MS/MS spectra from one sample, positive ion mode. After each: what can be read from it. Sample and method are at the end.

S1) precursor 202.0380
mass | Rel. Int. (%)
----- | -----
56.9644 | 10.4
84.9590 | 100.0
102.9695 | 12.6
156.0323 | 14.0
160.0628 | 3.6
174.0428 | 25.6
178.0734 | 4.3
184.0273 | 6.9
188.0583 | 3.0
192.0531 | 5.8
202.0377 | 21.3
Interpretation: Probably not a sample metabolite as such: calcium adduct ion, CaC6H12NO4+. RT = 305 s

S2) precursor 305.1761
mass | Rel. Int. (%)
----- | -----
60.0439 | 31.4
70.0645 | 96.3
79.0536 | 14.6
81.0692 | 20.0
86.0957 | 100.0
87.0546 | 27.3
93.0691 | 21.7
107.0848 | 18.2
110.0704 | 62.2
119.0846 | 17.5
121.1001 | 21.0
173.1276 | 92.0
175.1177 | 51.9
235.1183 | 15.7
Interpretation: By mass alone: 121.1001 C9H13+, 119.0846 C9H11+, 110.0704 C5H8N3+, 107.0848 C8H11+, 93.0691 C7H9+, 87.0546 C3H7N2O+, 86.0957 C5H12N+, 81.0692 C6H9+, 79.0536 C6H7+, 70.0645 C4H8N+, 60.0439 C2H6NO+. No formula scored well. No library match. RT = 305 s

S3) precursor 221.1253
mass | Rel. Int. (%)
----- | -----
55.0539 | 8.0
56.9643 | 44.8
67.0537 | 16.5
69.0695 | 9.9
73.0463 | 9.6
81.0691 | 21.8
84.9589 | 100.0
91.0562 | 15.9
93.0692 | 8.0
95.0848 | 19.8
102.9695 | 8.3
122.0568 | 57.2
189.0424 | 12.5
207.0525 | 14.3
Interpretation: Best ion formula, uncertain: C10H18N2NaO2+. Much of the strong signal is not assigned to this ion. RT = 305 s

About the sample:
Sample origin: Homo sapiens
MS platform: Orbitrap Fusion Lumos
Preparation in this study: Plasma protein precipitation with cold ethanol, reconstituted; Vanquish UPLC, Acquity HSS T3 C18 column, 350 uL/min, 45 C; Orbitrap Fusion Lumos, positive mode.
Material: plasma (NIST RM 8231 suite)
Method: C18 HSS T3, positive mode
Group: suite 3 material B
Extract: cold ethanol protein precipitation
Title: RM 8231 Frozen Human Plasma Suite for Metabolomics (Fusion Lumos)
